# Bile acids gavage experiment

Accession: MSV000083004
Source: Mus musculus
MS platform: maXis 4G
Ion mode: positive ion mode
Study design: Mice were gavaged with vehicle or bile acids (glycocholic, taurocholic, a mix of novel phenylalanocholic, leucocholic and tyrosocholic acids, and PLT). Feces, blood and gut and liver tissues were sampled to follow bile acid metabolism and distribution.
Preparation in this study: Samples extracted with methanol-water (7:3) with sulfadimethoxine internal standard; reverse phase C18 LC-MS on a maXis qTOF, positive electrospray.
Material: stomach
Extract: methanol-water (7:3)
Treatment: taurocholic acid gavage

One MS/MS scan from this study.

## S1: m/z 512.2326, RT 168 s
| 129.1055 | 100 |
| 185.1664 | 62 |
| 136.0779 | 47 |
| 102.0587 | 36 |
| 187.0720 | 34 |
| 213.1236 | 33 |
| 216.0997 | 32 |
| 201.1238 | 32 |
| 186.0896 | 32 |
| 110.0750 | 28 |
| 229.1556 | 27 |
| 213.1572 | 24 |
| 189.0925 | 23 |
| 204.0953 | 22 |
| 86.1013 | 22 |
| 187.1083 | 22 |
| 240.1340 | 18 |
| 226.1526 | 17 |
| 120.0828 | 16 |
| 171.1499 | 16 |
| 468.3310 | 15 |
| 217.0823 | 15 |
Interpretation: Low-mass fragments fit 171.1499 C9H19N2O+.
